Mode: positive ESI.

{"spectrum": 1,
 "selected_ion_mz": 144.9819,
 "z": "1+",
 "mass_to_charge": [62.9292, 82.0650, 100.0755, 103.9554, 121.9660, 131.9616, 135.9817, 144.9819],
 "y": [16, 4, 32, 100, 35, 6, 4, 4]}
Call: Likely inorganic or metal-containing ion. This scan alone may not settle the call. Estimated probability 0.78. RT = 9.7 min

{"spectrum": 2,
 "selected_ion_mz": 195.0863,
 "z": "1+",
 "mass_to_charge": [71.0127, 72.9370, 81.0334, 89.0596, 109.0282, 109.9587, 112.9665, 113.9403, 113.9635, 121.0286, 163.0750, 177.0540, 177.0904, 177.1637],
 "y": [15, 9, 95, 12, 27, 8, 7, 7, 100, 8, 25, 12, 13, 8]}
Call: Composition C7H15O6+; not identified further. Some main peaks are unassigned, so the spectrum may be mixed. RT = 9.1 min

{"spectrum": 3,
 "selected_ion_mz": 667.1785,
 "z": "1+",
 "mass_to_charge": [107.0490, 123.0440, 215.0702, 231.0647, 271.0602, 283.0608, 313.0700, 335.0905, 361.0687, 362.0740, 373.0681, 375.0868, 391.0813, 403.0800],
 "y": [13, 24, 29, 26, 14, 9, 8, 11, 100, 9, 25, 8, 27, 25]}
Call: Low-mass fragments fit 123.0440 C7H7O2+, 107.0490 C7H7O+. No confident formula. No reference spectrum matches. RT = 9.5 min

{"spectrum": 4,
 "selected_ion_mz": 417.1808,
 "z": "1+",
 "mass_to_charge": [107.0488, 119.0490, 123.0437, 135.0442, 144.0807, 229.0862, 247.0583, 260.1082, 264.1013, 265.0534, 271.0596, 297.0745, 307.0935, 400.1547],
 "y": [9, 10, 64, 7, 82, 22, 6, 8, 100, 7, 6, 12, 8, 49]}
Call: Losses from the precursor: NH3 to 400.1547. Low-mass fragments fit 144.0807 C10H10N+. No confident formula. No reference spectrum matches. RT = 8.5 min

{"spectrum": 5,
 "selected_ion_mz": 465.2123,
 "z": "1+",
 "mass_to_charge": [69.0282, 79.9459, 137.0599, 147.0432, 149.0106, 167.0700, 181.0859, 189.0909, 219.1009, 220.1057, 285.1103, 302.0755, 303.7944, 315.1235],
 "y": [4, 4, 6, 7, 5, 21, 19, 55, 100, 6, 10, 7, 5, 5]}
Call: Likely formula C24H32O9 ([M+H]+, ion C24H33O9+). This scan alone may not settle the call. Estimated probability 0.83. RT = 9.2 min.
Peaks: 315.1235 = C18H19O5+ | 219.1009 = C13H15O3+ | 189.0909 = C12H13O2+ | 181.0859 = C10H13O3+ | 167.0700 = C9H11O3+ | 147.0432 = C9H7O2+ | 137.0599 = C8H9O2+

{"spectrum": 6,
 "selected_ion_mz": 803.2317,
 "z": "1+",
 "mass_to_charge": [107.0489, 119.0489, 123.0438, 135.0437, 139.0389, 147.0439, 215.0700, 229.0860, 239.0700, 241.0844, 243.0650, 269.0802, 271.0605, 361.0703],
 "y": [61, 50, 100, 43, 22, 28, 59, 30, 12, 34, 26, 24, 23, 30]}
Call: Low-mass fragments fit 139.0389 C7H7O3+, 123.0438 C7H7O2+, 107.0489 C7H7O+. No confident formula. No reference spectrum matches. RT = 9.6 min

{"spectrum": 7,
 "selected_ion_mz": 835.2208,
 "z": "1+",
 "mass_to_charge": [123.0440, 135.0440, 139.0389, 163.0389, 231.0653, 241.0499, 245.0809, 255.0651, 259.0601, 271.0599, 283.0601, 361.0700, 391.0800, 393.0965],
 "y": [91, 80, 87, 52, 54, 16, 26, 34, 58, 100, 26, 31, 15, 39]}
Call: Tentatively Oc1ccc(C2c3c(O)c(C4c5ccc(O)cc5OC(c5ccc(O)c(O)c5)C4O)c4c(c3OC(c3ccc(O)c(O)c3)C2O)CC(O)C(c2ccc(O)c(O)c2)O4)c(O)c1 or a related isomer (C45H38O16, [M+H]+). Class: Flavonoids. Estimated probability 0.52. RT = 9.0 min.
Peaks: 393.0965 = C22H17O7+ | 391.0800 = C22H15O7+ | 361.0700 = C21H13O6+ | 283.0601 = C16H11O5+ | 271.0599 = C15H11O5+ | 259.0601 = C14H11O5+ | 255.0651 = C15H11O4+ | 245.0809 = C14H13O4+ | 241.0499 = C14H9O4+ | 231.0653 = C13H11O4+ | 163.0389 = C9H7O3+ | 139.0389 = C7H7O3+ | 135.0440 = C8H7O2+ | 123.0440 = C7H7O2+
Ranked candidates for C45H38O16 [M+H]+: Fisetinidol-(4beta->8)-catechin-(6->4beta)-ent-fisetinidol, Oc1ccc2c(c1)OC(c1ccc(O)c(O)c1)C(O)C2c1c(O)c2c(c(C3c4ccc(O)cc4OC(c4ccc(O)c(O)c4)C3O)c1O)OC(c1ccc(O)c(O)c1)C(O)C2: 7% | Oc1ccc(C2c3c(O)c(C4c5ccc(O)cc5OC(c5ccc(O)c(O)c5)C4O)c4c(c3OC(c3ccc(O)c(O)c3)C2O)CC(O)C(c2ccc(O)c(O)c2)O4)c(O)c1: 4% | none of these: 89%

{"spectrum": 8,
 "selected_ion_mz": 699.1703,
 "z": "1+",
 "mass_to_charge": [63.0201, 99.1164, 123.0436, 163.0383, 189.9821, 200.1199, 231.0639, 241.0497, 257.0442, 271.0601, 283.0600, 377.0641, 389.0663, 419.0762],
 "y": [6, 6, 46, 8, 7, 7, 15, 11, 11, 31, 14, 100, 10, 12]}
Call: Formula candidates: C37H31O14+, score 0.52; C29H35N2O16S+, score 0.19. The first would be C37H30O14 as [M+H]+. If C37H31O14+: fragments: 419.0762 C23H15O8+, 389.0663 C22H13O7+, 377.0641 C21H13O7+, 283.0600 C16H11O5+, 271.0601 C15H11O5+, 257.0442 C14H9O5+, 241.0497 C14H9O4+, 231.0639 C13H11O4+, 163.0383 C9H7O3+, 123.0436 C7H7O2+, 99.1164 C7H15+. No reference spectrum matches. RT = 9.0 min

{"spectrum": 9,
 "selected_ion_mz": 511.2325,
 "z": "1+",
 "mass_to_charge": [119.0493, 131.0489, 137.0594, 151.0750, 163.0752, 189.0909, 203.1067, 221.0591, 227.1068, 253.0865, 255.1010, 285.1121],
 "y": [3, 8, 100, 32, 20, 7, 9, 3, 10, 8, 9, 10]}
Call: Tentative composition C29H35O8+. Estimated probability 0.69. RT = 9.7 min.
Peaks: 285.1121 = C17H17O4+ | 255.1010 = C16H15O3+ | 253.0865 = C16H13O3+ | 227.1068 = C15H15O2+ | 203.1067 = C13H15O2+ | 189.0909 = C12H13O2+ | 163.0752 = C10H11O2+ | 151.0750 = C9H11O2+ | 137.0594 = C8H9O2+ | 131.0489 = C9H7O+

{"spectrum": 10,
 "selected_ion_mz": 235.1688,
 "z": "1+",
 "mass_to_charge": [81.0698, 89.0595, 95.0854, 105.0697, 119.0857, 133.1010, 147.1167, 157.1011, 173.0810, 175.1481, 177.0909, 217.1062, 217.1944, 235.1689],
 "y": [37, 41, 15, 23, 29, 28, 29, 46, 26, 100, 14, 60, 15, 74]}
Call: Likely formula C15H22O2 ([M+H]+, ion C15H23O2+). Estimated probability 0.90. RT = 9.7 min.
Peaks: 235.1689 = C15H23O2+ precursor | 177.0909 = C11H13O2+ (loss of C4H10) | 175.1481 = C13H19+ (loss of C2H4O2) | 157.1011 = C12H13+ (loss of C3H10O2) | 147.1167 = C11H15+ (loss of C4H8O2) | 133.1010 = C10H13+ | 119.0857 = C9H11+ | 105.0697 = C8H9+ | 95.0854 = C7H11+ | 81.0698 = C6H9+

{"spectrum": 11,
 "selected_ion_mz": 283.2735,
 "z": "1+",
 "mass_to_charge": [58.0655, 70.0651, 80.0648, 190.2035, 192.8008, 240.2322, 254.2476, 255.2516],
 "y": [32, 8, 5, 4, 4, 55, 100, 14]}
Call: Formula candidates: C17H35N2O+, score 0.54. The first would be C17H34N2O as [M+H]+. If C17H35N2O+: fragments: 254.2476 C16H32NO+, 240.2322 C15H30NO+, 70.0651 C4H8N+, 58.0655 C3H8N+. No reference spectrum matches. RT = 9.7 min

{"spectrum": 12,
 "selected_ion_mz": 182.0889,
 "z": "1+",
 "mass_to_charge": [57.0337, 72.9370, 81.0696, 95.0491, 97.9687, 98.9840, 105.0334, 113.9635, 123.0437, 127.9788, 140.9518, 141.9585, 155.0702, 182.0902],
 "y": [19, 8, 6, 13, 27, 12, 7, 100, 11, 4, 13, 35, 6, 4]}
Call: Low-mass fragments fit 57.0337 C3H5O+. No confident formula. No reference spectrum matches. RT = 9.7 min

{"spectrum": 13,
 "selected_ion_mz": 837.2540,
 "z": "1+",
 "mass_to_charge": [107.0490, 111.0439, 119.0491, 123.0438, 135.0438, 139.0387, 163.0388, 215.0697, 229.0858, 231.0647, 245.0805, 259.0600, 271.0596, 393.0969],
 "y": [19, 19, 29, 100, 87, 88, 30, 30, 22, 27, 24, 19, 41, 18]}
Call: Likely formula C45H38O15 ([M+NH4]+, ion C45H42NO15+). The selected precursor is its M+1 isotope peak. Estimated probability 0.86. RT = 9.5 min

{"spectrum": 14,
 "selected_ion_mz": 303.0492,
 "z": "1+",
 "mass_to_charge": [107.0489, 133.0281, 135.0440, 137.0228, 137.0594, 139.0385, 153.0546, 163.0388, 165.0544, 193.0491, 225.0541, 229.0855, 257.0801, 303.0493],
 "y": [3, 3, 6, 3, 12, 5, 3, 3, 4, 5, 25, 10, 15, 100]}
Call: Tentative composition C15H11O7+. RT = 9.2 min

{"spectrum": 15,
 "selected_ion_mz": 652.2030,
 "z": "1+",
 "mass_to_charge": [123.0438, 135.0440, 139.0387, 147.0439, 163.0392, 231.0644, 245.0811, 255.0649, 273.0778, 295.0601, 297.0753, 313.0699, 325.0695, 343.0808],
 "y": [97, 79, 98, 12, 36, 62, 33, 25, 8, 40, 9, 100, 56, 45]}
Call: Low-mass fragments fit 139.0387 C7H7O3+, 123.0438 C7H7O2+. Formula candidates: C33H34NO13+, score 0.41. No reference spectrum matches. RT = 8.5 min

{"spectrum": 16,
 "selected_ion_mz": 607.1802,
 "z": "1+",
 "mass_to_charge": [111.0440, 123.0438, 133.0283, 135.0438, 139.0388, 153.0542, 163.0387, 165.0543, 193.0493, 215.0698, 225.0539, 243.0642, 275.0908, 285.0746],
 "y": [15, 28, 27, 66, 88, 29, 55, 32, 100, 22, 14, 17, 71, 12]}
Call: Tentative composition C32H31O12+. Estimated probability 0.57. RT = 9.2 min.
Peaks: 285.0746 = C16H13O5+ | 275.0908 = C15H15O5+ | 243.0642 = C14H11O4+ | 225.0539 = C14H9O3+ | 215.0698 = C13H11O3+ | 193.0493 = C10H9O4+ | 165.0543 = C9H9O3+ | 163.0387 = C9H7O3+ | 153.0542 = C8H9O3+ | 139.0388 = C7H7O3+ | 135.0438 = C8H7O2+ | 133.0283 = C8H5O2+ | 123.0438 = C7H7O2+ | 111.0440 = C6H7O2+
Ranked candidates for C32H30O12 [M+H]+: COc1cc(O)c2c(c1)OC(c1ccc(O)c(O)c1)C(O)C2c1c(OC)cc(O)c2c1OC(c1ccc(O)c(O)c1)C(O)C2: 12% | CC(c1c(O)cc2c(c1O)CC(O)C(c1ccc(O)c(O)c1)O2)c1c(O)cc(O)c2c1OC(c1ccc(O)c(O)c1)C(O)C2: 3% | none of these: 85%

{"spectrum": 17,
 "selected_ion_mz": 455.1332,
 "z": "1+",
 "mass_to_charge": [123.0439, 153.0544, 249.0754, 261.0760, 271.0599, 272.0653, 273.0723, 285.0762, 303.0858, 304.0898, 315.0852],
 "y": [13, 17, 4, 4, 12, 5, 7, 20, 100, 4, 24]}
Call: Tentative composition C24H23O9+. Estimated probability 0.69. RT = 9.2 min.
Peaks: 315.0852 = C17H15O6+ | 303.0858 = C16H15O6+ | 285.0762 = C16H13O5+ | 271.0599 = C15H11O5+ | 249.0754 = C13H13O5+ | 153.0544 = C8H9O3+ | 123.0439 = C7H7O2+

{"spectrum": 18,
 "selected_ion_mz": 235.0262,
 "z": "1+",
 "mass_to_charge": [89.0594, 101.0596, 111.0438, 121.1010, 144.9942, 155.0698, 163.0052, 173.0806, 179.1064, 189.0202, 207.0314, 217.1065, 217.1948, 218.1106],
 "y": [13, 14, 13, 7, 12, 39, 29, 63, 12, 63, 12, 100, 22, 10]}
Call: Losses from the precursor: CO to 207.0314, CH2O2 to 189.0202, SO3 to 155.0698. Low-mass fragments fit 111.0438 C6H7O2+, 101.0596 C5H9O2+, 89.0594 C4H9O2+. No confident formula. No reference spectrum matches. RT = 9.1 min

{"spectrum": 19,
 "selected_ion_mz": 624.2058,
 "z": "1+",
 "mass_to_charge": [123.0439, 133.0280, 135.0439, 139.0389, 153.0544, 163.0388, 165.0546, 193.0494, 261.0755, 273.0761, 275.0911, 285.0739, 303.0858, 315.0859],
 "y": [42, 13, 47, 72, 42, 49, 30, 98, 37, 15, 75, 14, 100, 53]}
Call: Low-mass fragments fit 153.0544 C8H9O3+, 139.0389 C7H7O3+, 123.0439 C7H7O2+. Formula candidates: C30H35NNaO12+, score 0.12. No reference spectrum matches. RT = 9.2 min

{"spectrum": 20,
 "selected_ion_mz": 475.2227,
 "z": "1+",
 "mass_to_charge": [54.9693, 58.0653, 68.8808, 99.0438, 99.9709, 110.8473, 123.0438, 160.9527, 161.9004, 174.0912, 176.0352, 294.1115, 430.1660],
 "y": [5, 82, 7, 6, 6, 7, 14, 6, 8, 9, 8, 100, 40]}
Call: Tentative composition C28H31N2O5+. Estimated probability 0.55. RT = 8.8 min.
Peaks: 430.1660 = C26H24NO5+ (loss of C2H7N) | 294.1115 = C18H16NO3+ | 174.0912 = C11H12NO+ | 123.0438 = C7H7O2+ | 99.0438 = C5H7O2+ | 58.0653 = C3H8N+

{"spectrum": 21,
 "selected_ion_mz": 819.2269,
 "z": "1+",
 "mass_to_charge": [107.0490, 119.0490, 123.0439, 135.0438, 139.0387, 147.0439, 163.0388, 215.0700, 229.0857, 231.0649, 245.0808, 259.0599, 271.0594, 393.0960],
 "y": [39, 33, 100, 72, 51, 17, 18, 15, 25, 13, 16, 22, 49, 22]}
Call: Tentatively Oc1ccc(C2Oc3cc(O)ccc3C(c3c(O)c4c(c5c3OC(c3ccc(O)c(O)c3)C(O)C5)OC(c3ccc(O)c(O)c3)C(O)C4c3ccc(O)cc3O)C2O)cc1 or a related isomer (C45H38O15, [M+H]+). Class: Flavonoids. Estimated probability 0.52. RT = 9.6 min.
Peaks: 393.0960 = C22H17O7+ | 271.0594 = C15H11O5+ | 259.0599 = C14H11O5+ | 245.0808 = C14H13O4+ | 231.0649 = C13H11O4+ | 229.0857 = C14H13O3+ | 215.0700 = C13H11O3+ | 163.0388 = C9H7O3+ | 147.0439 = C9H7O2+ | 139.0387 = C7H7O3+ | 135.0438 = C8H7O2+ | 123.0439 = C7H7O2+ | 119.0490 = C8H7O+ | 107.0490 = C7H7O+

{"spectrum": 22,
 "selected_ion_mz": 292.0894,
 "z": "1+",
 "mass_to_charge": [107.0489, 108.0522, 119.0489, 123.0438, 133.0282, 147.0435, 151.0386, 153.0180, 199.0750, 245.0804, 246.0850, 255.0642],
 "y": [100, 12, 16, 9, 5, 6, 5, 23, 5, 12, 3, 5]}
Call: Likely formula C15H14O6 ([M+H]+, ion C15H15O6+). The selected precursor is its M+1 isotope peak. Estimated probability 0.88. RT = 8.9 min

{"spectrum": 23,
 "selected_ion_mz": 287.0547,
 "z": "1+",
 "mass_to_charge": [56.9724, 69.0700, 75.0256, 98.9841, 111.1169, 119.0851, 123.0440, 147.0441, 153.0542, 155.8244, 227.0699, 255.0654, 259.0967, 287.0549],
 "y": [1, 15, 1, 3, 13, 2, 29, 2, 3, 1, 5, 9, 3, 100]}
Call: Tentative composition C15H11O6+. RT = 8.7 min

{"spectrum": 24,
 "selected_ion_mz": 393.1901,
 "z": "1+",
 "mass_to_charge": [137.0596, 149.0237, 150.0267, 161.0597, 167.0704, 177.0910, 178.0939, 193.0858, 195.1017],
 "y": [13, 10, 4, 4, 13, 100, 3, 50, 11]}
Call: Likely formula C21H28O7 ([M+H]+, ion C21H29O7+). Estimated probability 0.72. RT = 9.1 min.
Peaks: 195.1017 = C11H15O3+ | 193.0858 = C11H13O3+ | 177.0910 = C11H13O2+ | 167.0704 = C9H11O3+ | 161.0597 = C10H9O2+ | 149.0237 = C8H5O3+ | 137.0596 = C8H9O2+

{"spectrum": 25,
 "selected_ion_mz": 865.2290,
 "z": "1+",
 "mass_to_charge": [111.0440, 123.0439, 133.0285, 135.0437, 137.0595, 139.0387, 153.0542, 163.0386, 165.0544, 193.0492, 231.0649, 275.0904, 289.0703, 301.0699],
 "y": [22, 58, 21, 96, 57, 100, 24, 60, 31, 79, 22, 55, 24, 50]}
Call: Low-mass fragments fit 139.0387 C7H7O3+, 123.0439 C7H7O2+, 111.0440 C6H7O2+. No confident formula. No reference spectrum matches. RT = 9.3 min

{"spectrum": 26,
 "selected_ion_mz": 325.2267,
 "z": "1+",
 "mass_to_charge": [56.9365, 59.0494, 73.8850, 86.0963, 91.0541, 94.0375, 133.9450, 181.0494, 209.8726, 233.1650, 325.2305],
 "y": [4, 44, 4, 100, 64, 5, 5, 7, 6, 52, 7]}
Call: [M]+ of C21H29N2O, probably Denatonium, CC[N+](CC)(CC(=O)Nc1c(C)cccc1C)Cc1ccccc1. Class: Carboxylic acids and derivatives. Estimated probability 0.87. RT = 8.8 min.
Peaks: 325.2305 = C21H29N2O+ precursor | 233.1650 = C14H21N2O+ (loss of C7H8) | 91.0541 = C7H7+ benzyl/tropylium | 86.0963 = C5H12N+ | 59.0494 = C3H7O+
Ranked candidates for C21H29N2O [M]+: Denatonium, CC[N+](CC)(CC(=O)Nc1c(C)cccc1C)Cc1ccccc1: 87% | none of these: 13%

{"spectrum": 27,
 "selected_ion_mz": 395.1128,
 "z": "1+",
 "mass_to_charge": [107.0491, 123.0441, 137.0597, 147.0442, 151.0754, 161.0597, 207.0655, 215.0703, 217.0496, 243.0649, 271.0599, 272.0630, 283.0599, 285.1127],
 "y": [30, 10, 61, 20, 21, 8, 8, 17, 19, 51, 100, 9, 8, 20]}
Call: Tentative composition C22H19O7+. Estimated probability 0.59. RT = 8.8 min.
Peaks: 283.0599 = C16H11O5+ | 271.0599 = C15H11O5+ | 243.0649 = C14H11O4+ | 217.0496 = C12H9O4+ | 215.0703 = C13H11O3+ | 207.0655 = C11H11O4+ | 161.0597 = C10H9O2+ | 151.0754 = C9H11O2+ | 147.0442 = C9H7O2+ | 137.0597 = C8H9O2+ | 123.0441 = C7H7O2+ | 107.0491 = C7H7O+

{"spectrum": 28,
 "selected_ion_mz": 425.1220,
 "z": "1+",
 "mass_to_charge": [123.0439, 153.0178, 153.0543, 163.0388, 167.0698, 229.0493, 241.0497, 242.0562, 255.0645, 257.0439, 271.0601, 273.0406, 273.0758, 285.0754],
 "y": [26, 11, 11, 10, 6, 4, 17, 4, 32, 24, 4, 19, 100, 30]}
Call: Likely formula C23H20O8 ([M+H]+, ion C23H21O8+). Estimated probability 0.77. RT = 9.0 min.
Peaks: 285.0754 = C16H13O5+ | 273.0758 = C15H13O5+ | 257.0439 = C14H9O5+ | 255.0645 = C15H11O4+ | 241.0497 = C14H9O4+ | 167.0698 = C9H11O3+ | 163.0388 = C9H7O3+ | 153.0543 = C8H9O3+ | 153.0178 = C7H5O4+ | 123.0439 = C7H7O2+

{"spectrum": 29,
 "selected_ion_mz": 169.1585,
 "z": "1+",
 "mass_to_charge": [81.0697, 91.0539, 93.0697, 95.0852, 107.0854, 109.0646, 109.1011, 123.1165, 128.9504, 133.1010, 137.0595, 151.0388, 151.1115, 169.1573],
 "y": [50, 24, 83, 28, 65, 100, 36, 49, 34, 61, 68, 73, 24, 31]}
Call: Likely formula C11H20O ([M+H]+, ion C11H21O+). Some main peaks are unassigned, so the spectrum may be mixed. RT = 9.7 min

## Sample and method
Listed for the study as a whole: Aspergillaceae sp., Meruliaceae sp.
MS platform: Q Exactive Plus
Sample: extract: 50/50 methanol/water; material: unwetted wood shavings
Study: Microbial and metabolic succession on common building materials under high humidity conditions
